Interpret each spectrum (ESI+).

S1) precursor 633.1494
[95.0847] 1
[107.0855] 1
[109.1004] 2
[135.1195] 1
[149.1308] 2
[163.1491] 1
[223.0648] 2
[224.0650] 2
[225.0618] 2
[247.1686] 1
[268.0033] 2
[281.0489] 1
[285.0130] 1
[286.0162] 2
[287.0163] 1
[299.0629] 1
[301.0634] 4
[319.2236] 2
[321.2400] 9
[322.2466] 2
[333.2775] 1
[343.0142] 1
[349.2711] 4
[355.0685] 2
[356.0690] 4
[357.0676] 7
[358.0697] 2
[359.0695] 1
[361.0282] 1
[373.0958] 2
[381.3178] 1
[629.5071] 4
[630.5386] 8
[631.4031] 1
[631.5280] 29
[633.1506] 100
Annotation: Likely siloxane background ion. This scan alone may not settle the call. Retention 7.7 min.

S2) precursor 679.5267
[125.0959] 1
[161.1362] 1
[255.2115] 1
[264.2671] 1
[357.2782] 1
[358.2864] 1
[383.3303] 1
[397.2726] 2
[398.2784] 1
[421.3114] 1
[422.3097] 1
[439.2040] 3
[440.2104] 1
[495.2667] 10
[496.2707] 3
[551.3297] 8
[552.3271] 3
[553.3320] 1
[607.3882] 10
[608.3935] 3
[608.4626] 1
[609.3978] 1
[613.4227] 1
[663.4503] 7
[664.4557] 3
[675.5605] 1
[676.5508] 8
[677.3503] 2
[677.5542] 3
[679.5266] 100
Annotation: Best ion formula, uncertain: C42H72NaO5+. Another ion of the same compound would help confirm this. Retention 7.7 min.

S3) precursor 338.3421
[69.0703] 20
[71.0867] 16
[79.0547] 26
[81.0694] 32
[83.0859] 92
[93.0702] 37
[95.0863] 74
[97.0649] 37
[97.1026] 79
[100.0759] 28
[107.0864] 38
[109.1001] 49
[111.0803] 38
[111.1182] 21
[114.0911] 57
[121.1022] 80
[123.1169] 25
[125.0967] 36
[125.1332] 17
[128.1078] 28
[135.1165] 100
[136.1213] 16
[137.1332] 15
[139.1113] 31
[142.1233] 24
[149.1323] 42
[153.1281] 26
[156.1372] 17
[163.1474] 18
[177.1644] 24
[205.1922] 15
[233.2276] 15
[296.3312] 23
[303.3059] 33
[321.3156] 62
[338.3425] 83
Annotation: Ion C22H44NO+, likely [M+H]+ of C22H43NO; structure open. Class: Fatty Acyls. Retention 7.9 min.
Peaks:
m/z 338.3425 C22H44NO+ (precursor)
m/z 321.3156 C22H41O+ (loss of NH3)
m/z 296.3312 C20H42N+ (loss of C2H2O)
m/z 177.1644 C13H21+ (loss of C9H23NO)
m/z 163.1474 C12H19+ (loss of C10H25NO)
m/z 153.1281 C10H17O+ (loss of C12H27N)
m/z 149.1323 C11H17+ (loss of C11H27NO)
m/z 142.1233 C8H16NO+ (loss of C14H28)
m/z 139.1113 C9H15O+ (loss of C13H29N)
m/z 137.1332 C10H17+
m/z 135.1165 C10H15+
m/z 128.1078 C7H14NO+
m/z 125.1332 C9H17+
m/z 125.0967 C8H13O+
m/z 123.1169 C9H15+
m/z 121.1022 C9H13+
m/z 114.0911 C6H12NO+
m/z 111.0803 C7H11O+
m/z 107.0864 C8H11+
m/z 100.0759 C5H10NO+
m/z 97.0649 C6H9O+
m/z 95.0863 C7H11+
m/z 93.0702 C7H9+
m/z 83.0859 C6H11+
m/z 81.0694 C6H9+
m/z 79.0547 C6H7+
m/z 69.0703 C5H9+

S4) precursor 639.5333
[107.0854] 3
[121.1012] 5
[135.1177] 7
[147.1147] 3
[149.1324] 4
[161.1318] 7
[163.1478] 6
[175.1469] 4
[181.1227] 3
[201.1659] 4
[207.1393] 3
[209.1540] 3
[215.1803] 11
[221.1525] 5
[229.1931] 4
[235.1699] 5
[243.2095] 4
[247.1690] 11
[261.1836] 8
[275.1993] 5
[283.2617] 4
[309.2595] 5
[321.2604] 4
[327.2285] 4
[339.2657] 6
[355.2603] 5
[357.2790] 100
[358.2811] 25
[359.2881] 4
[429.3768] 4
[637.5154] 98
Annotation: Best ion formula, uncertain: C42H71O4+. Retention 7.6 min.

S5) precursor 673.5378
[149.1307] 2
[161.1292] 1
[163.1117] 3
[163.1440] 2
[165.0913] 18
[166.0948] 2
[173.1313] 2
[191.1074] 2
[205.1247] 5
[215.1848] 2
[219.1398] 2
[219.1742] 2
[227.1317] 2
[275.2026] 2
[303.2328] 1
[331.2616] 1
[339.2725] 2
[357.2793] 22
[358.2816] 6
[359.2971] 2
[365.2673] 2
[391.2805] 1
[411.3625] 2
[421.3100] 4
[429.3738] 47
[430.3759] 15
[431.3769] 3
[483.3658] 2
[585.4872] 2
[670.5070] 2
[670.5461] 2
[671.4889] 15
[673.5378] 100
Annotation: Best ion formula, uncertain: C42H73O6+. This scan alone may not settle the call. Retention 7.8 min.
Peaks:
m/z 673.5378 C42H73O6+ (precursor)
m/z 585.4872 C38H65O4+ (loss of C4H8O2)
m/z 429.3738 C29H49O2+
m/z 411.3625 C29H47O+
m/z 357.2793 C24H37O2+
m/z 219.1742 C15H23O+
m/z 191.1074 C12H15O2+
m/z 165.0913 C10H13O2+
m/z 163.1117 C11H15O+
Ranked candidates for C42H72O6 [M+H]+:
CCCCCCCCC=CCCCCCCCC(=O)OC1CCC2(C)C(C1)CC(O)C1C2CC(O)C2(C)C(C(C)CCC(=O)O)CCC12 0.13
other 0.87

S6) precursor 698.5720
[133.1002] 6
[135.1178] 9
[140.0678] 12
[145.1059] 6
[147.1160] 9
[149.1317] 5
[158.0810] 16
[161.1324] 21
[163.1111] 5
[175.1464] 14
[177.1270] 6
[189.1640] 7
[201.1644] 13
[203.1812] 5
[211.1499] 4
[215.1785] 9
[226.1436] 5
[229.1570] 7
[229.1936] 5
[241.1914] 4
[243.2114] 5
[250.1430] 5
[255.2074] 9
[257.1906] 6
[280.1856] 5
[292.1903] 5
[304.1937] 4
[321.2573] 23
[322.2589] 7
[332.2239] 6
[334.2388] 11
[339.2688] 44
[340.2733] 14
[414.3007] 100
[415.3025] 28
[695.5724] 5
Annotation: Best ion formula, uncertain: C44H76NO5+. Another ion of the same compound would help confirm this. Retention 7.6 min.
Peaks:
m/z 414.3007 C26H40NO3+
m/z 339.2688 C24H35O+
m/z 321.2573 C24H33+
m/z 292.1903 C17H26NO3+
m/z 257.1906 C18H25O+
m/z 250.1430 C14H20NO3+
m/z 243.2114 C18H27+
m/z 226.1436 C12H20NO3+
m/z 215.1785 C16H23+
m/z 201.1644 C15H21+
m/z 189.1640 C14H21+
m/z 177.1270 C12H17O+
m/z 163.1111 C11H15O+
m/z 161.1324 C12H17+
m/z 158.0810 C7H12NO3+
m/z 149.1317 C11H17+
m/z 147.1160 C11H15+
m/z 135.1178 C10H15+
m/z 133.1002 C10H13+

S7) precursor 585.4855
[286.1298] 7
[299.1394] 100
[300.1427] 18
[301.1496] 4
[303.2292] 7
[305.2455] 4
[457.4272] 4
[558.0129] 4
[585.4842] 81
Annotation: Best ion formula, uncertain: C36H66NaO4+. Another ion of the same compound would help confirm this. Retention 7.6 min.

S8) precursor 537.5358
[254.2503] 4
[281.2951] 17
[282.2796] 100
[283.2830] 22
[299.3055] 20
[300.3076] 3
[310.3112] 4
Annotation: [M+H]+ of C34H68N2O2; a weak lead is N-[2-(hexadecanoylamino)ethyl]hexadecanamide, CCCCCCCCCCCCCCCC(=O)NCCNC(=O)CCCCCCCCCCCCCCC or something close to it. Class: Fatty Acyls. Retention 8.1 min.
Peaks:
m/z 310.3112 C20H40NO+
m/z 299.3055 C18H39N2O+
m/z 282.2796 C18H36NO+
m/z 281.2951 C18H37N2+
Ranked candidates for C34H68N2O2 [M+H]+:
N-[2-(hexadecanoylamino)ethyl]hexadecanamide, CCCCCCCCCCCCCCCC(=O)NCCNC(=O)CCCCCCCCCCCCCCC 0.68
other 0.32

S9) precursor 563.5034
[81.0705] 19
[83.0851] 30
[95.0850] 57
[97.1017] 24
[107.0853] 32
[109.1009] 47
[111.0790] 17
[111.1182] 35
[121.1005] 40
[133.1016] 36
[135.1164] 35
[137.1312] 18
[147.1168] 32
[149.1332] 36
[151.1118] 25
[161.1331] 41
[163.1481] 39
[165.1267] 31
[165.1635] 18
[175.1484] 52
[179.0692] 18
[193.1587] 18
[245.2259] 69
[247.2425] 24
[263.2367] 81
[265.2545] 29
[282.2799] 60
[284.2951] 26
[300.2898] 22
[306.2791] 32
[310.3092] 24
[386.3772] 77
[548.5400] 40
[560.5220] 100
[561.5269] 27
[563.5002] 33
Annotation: Composition C36H67O4+; not identified further. Class: Fatty Acyls. Retention 8.2 min.
Peaks:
m/z 563.5002 C36H67O4+ (precursor)
m/z 263.2367 C18H31O+
m/z 247.2425 C18H31+
m/z 245.2259 C18H29+
m/z 193.1587 C13H21O+
m/z 179.0692 C10H11O3+
m/z 175.1484 C13H19+
m/z 165.1635 C12H21+
m/z 165.1267 C11H17O+
m/z 163.1481 C12H19+
m/z 161.1331 C12H17+
m/z 151.1118 C10H15O+
m/z 149.1332 C11H17+
m/z 147.1168 C11H15+
m/z 135.1164 C10H15+
m/z 133.1016 C10H13+
m/z 121.1005 C9H13+
m/z 109.1009 C8H13+
m/z 107.0853 C8H11+
m/z 97.1017 C7H13+
m/z 95.0850 C7H11+
m/z 83.0851 C6H11+
m/z 81.0705 C6H9+

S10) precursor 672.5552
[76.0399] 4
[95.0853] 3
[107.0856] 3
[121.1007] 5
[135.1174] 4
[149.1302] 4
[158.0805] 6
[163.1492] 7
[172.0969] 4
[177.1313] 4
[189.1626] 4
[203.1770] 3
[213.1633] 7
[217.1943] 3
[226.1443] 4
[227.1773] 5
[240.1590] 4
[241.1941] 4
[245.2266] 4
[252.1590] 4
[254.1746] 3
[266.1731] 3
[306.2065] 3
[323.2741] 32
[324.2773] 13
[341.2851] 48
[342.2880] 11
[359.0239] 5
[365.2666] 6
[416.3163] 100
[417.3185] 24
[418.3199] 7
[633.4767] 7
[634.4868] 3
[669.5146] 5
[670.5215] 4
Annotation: [M+H]+ of C42H73NO5; a weak lead is CCCCCCCCCCCCCCCC(=O)OC1CCC2(C)C(CCC3C2CCC2(C)C(C(C)CCC(=O)NCC(=O)O)CCC32)C1 or something close to it. Class: Steroids and steroid derivatives. Retention 8.2 min.
Peaks:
m/z 416.3163 C26H42NO3+
m/z 323.2741 C24H35+
m/z 241.1941 C18H25+
m/z 240.1590 C13H22NO3+
m/z 213.1633 C16H21+
m/z 172.0969 C8H14NO3+
m/z 158.0805 C7H12NO3+
m/z 135.1174 C10H15+
m/z 121.1007 C9H13+
Ranked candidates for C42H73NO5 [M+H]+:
CCCCCCCCCCCCCCCC(=O)OC1CCC2(C)C(CCC3C2CCC2(C)C(C(C)CCC(=O)NCC(=O)O)CCC32)C1 0.55
CCCCCCCCCCCCCCCC(=O)OC1CC2C(CCC3CCCCC32C)C2CCC(C(C)CCC(=O)NCC(=O)O)C12C (in silico) 0.03
CCCCCCCCCCCCCCCC(=O)OC1CC2CCCCC2(C)C2CCC3(C)C(C(C)CCC(=O)NCC(=O)O)CCC3C12 (in silico) 0.03
other 0.39

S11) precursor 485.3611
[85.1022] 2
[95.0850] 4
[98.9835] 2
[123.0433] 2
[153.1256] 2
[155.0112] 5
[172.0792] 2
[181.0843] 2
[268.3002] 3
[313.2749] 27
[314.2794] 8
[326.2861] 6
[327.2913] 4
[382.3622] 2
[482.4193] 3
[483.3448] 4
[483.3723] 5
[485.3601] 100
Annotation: Best ion formula, uncertain: C29H50NaO4+. Another ion of the same compound would help confirm this. Retention 8.1 min.

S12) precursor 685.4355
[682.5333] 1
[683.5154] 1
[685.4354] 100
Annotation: Composition C42H63NaO4P+; not identified further. Another ion of the same compound would help confirm this. Retention 7.7 min.

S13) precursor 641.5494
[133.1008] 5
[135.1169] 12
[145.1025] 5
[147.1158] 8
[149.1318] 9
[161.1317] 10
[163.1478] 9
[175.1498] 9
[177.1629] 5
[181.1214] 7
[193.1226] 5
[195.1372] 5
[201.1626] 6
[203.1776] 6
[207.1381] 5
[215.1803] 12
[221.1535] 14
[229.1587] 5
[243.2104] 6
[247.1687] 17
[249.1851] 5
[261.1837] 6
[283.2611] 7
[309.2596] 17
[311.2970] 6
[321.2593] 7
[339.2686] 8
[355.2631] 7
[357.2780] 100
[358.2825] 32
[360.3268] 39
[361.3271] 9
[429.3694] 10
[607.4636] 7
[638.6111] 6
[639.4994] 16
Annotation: [M+H-H2O]+ of C42H74O5; probably CCCCCCCCCCCCCCCCCC(=O)OC1CCC2(C)C(CCC3C2CC(O)C2(C)C(C(C)CCC(=O)O)CCC32)C1 or a near isomer. Retention 8.1 min.
Peaks:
m/z 357.2780 C24H37O2+
m/z 355.2631 C24H35O2+
m/z 339.2686 C24H35O+
m/z 249.1851 C16H25O2+
m/z 247.1687 C16H23O2+
m/z 243.2104 C18H27+
m/z 229.1587 C16H21O+
m/z 221.1535 C14H21O2+
m/z 215.1803 C16H23+
m/z 207.1381 C13H19O2+
m/z 195.1372 C12H19O2+
m/z 193.1226 C12H17O2+
m/z 181.1214 C11H17O2+
m/z 177.1629 C13H21+
m/z 163.1478 C12H19+
m/z 161.1317 C12H17+
m/z 149.1318 C11H17+
m/z 135.1169 C10H15+
m/z 133.1008 C10H13+
Ranked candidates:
CCCCCCCCCCCCCCCCCC(=O)OC1CCC2(C)C(CCC3C2CC(O)C2(C)C(C(C)CCC(=O)O)CCC32)C1 as [M+H-H2O]+ 0.27
CCCCCCCCCCCCCCCCCC(=O)OC1CCC2(C)C(C1)CC(O)C1C2CCC2(C)C(C(C)CCC(=O)O)CCC12 as [M+H-H2O]+ (in silico) 0.06
CCCCCCCC=CCCCCCCCCC(=O)OC1CCC2(C)C(CCC3C2CCC2(C)C(C(C)CCC(=O)O)CCC32)C1 as [M+H]+ 0.05
other 0.62

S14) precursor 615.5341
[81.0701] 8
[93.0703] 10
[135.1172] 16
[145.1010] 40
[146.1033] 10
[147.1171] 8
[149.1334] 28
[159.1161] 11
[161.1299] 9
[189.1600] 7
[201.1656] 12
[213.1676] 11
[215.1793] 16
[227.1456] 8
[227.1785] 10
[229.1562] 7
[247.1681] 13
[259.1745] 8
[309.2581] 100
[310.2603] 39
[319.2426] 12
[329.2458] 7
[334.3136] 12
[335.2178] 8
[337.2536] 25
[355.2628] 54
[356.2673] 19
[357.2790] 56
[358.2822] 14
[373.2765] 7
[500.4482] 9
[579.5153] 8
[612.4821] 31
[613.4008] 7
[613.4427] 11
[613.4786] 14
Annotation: Fragments with one fitting formula: 147.1171 C11H15+, 145.1010 C11H13+, 135.1172 C10H15+, 93.0703 C7H9+, 81.0701 C6H9+. Candidate ion formulas, none certain: C40H71O4+ (score 0.34, explains 36%). Retention 7.5 min.

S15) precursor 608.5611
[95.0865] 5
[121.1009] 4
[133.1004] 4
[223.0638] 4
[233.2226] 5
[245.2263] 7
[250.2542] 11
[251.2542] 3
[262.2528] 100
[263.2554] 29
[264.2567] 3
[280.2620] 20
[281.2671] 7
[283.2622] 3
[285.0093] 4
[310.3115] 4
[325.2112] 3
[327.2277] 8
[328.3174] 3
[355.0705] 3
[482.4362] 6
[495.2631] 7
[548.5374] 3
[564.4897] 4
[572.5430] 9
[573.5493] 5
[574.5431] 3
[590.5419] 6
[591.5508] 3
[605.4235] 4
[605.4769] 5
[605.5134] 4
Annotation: Candidate ion formulas, none certain: C38H74NO4+ (score 0.16, explains 28%). Retention 7.9 min.
